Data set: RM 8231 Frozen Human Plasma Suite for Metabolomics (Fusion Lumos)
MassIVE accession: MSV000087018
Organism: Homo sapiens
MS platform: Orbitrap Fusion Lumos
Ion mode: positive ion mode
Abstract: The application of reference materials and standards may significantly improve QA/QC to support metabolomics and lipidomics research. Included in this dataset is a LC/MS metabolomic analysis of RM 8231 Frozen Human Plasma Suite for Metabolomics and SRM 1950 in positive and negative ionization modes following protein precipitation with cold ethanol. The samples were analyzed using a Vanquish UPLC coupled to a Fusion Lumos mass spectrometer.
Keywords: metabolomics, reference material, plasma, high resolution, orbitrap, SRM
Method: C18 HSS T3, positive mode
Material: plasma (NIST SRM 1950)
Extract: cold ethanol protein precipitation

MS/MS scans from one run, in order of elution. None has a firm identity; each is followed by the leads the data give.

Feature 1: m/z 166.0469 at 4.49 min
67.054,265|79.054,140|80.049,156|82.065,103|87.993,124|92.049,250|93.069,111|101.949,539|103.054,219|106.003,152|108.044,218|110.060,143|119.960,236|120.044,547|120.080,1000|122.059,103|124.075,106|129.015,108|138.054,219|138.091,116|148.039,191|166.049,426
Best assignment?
Composition C6H9NNaO3+; not identified further. Another ion of the same compound would help confirm this.

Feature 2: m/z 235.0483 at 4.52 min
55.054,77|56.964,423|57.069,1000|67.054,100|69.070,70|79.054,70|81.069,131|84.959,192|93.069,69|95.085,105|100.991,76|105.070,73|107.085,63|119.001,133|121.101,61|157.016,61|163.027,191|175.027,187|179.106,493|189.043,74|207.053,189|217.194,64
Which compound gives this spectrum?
Probably not a sample metabolite as such: calcium adduct ion, CaC7H15O6+. A better scan would help confirm this. (p = 0.69)

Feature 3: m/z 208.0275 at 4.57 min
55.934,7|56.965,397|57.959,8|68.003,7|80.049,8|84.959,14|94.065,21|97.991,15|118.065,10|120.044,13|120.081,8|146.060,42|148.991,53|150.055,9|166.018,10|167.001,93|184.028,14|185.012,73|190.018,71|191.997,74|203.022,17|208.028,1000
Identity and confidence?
Probably not a sample metabolite as such: calcium adduct ion, CaC5H13N2O2Cl+. (p = 0.75)

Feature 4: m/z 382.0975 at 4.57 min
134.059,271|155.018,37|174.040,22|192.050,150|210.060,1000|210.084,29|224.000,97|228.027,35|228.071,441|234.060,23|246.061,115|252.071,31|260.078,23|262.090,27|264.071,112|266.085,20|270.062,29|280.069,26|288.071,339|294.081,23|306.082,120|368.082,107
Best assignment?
No confident formula. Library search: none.

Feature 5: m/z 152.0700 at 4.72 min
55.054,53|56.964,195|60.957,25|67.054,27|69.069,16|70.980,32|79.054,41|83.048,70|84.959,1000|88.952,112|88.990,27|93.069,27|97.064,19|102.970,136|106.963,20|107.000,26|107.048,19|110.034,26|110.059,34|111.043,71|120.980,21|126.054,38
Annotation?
Best ion formula, uncertain: C8H10NO2+. Much of the strong signal is not assigned to this ion.

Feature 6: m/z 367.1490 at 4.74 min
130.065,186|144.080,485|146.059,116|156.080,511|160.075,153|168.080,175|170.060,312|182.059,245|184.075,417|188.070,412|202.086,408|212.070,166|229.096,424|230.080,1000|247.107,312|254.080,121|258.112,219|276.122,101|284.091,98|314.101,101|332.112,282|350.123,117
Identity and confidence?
Mass differences fit H2O + NH3 to 332.112. Low-mass fragments fit 144.080 C10H10N+, 130.065 C9H8N+. Possible markers: 130.065 (indole methylene). No confident formula. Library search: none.

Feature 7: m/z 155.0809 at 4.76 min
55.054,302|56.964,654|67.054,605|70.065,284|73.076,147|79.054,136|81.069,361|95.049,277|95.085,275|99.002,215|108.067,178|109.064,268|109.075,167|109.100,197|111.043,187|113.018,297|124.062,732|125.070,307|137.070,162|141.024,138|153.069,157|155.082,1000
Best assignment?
Mass differences fit H2O to 137.070, CH2O to 125.070, CH2O2 to 109.075. Low-mass fragments fit 137.070 C7H9N2O+, 125.070 C6H9N2O+, 111.043 C6H7O2+, 109.075 C6H9N2+, 109.064 C7H9O+, 95.049 C6H7O+, 81.069 C6H9+, 79.054 C6H7+, 73.076 C3H9N2+, 70.065 C4H8N+, 67.054 C5H7+, 55.054 C4H7+. Possible markers: 70.065 (proline immonium). No confident formula. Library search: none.

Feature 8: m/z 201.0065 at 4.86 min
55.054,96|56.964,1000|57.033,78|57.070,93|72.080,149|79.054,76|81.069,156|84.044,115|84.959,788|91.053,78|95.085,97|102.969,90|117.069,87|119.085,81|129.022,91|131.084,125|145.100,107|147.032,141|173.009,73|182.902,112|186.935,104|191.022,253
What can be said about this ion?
Probably not a sample metabolite as such: calcium adduct ion, CaC6H9O5+. (p = 0.59)

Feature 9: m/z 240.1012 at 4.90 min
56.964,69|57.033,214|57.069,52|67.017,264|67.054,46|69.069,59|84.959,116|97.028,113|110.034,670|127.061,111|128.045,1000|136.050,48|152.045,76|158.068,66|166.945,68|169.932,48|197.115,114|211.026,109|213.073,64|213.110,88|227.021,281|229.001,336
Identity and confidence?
Low-mass fragments fit 69.069 C5H9+, 67.017 C4H3O+, 57.069 C4H9+, 57.033 C3H5O+. No confident formula. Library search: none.

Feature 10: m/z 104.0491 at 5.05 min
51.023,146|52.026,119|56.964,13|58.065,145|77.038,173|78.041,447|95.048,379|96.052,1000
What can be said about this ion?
Mass differences fit HCN to 77.038. Low-mass fragments fit 77.038 C6H5+, 51.023 C4H3+. No confident formula. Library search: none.

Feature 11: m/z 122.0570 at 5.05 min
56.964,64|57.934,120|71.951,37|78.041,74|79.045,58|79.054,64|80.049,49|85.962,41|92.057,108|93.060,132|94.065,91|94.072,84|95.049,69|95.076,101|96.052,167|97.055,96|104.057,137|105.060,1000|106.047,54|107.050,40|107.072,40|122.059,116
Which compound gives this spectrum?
Best ion formula, uncertain: C5H9NNaO+. May be an in-source fragment. Much of the strong signal is not assigned to this ion.

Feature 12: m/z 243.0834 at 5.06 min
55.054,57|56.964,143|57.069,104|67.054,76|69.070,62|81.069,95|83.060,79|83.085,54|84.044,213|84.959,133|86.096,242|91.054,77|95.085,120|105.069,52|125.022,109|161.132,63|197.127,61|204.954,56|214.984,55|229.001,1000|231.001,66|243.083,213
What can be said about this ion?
Low-mass fragments fit 125.022 C6H5O3+, 105.069 C8H9+, 91.054 C7H7+, 84.044 C4H6NO+, 83.085 C6H11+, 83.060 C4H7N2+, 81.069 C6H9+, 69.070 C5H9+, 67.054 C5H7+, 57.069 C4H9+, 55.054 C4H7+. Possible markers: 84.044 (glutamate or glutamine fragment). No confident formula. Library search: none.

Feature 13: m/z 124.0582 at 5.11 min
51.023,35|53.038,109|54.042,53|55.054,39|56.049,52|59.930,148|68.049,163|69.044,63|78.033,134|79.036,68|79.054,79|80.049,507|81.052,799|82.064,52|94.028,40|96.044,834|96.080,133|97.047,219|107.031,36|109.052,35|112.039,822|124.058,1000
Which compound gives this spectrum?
Composition C6H7N2O+; not identified further. What was isolated is the M+1 isotope of that ion.

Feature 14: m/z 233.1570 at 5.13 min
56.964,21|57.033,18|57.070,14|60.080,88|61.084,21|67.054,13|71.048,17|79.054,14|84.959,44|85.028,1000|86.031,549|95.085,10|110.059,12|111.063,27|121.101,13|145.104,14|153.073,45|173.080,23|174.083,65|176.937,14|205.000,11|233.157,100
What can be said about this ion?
Composition C11H22NO4+; not identified further. Class: Fatty Acyls. What was isolated is the M+1 isotope of that ion. (p = 0.98)

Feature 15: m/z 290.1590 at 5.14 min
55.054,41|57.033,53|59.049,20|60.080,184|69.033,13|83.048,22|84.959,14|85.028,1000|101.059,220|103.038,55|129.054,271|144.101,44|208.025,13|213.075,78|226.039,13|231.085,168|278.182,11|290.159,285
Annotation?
A weak lead: CAR 6:1;O2, C13H23NO6, [M+H]+. (p = 0.76).
Peak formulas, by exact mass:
- 55.054 C4H7+
- 57.033 C3H5O+
- 60.080 C3H10N+
- 85.028 C4H5O2+
- 101.059 C5H9O2+
- 103.038 C4H7O3+
- 129.054 C6H9O3+
- 144.101 C7H14NO2+
- 213.075 C10H13O5+
- 231.085 C10H15O6+
- 290.159 precursor

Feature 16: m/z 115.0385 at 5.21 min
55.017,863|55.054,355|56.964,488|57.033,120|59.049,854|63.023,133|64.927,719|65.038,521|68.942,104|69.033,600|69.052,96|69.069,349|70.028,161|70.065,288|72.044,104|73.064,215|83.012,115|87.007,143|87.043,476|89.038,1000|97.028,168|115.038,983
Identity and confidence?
Mass differences fit H2O to 97.028, CO to 87.043, CH2O2 to 69.033, C2H4O2 to 55.017. Low-mass fragments fit 97.028 C5H5O2+, 87.043 C4H7O2+, 87.007 C3H3O3+, 83.012 C4H3O2+, 70.028 C3H4NO+, 69.033 C4H5O+, 65.038 C5H5+, 63.023 C5H3+, 59.049 C3H7O+, 57.033 C3H5O+, 55.054 C4H7+, 55.017 C3H3O+. No confident formula. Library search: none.

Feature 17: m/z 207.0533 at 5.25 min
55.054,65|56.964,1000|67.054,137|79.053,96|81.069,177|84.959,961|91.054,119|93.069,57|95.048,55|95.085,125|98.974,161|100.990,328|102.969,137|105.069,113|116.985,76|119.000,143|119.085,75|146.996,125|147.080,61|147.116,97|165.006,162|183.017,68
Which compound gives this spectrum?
Probably not a sample metabolite as such: calcium adduct ion, CaC6H15O5+. (p = 0.64)

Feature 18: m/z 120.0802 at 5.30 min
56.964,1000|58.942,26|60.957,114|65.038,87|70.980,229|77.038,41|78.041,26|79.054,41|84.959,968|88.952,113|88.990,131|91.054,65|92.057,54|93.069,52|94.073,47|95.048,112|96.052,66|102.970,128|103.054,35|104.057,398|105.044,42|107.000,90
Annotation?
Composition C8H10N+; not identified further. A better scan would help confirm this. Much of the strong signal is not assigned to this ion.

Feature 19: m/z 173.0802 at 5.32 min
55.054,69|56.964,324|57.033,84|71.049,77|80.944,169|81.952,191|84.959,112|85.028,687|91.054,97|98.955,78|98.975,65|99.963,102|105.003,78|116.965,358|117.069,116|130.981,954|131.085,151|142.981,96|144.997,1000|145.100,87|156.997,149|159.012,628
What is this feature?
Best ion formula, uncertain: C8H13O4+. This spectrum alone may not be enough to confirm it. Much of the strong signal is not assigned to this ion.

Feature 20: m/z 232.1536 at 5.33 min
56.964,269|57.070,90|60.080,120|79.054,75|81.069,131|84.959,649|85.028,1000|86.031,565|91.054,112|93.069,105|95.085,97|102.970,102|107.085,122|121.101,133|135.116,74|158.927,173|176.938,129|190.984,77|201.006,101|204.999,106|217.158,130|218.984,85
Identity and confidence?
Composition C11H22NO4+; not identified further. Much of the strong signal is not assigned to this ion.

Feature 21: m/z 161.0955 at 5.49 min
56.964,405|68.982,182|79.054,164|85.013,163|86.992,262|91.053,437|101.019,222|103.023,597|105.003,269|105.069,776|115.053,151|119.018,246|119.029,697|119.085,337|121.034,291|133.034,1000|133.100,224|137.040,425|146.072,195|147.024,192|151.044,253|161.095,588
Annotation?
Composition C11H13O+; not identified further. A better scan would help confirm this. Much of the strong signal is not assigned to this ion.

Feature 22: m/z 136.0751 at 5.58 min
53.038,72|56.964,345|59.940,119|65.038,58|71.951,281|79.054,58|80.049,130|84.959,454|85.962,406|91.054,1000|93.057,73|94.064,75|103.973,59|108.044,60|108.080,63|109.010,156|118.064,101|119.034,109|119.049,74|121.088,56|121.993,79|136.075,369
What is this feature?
Composition C8H10NO+; not identified further.
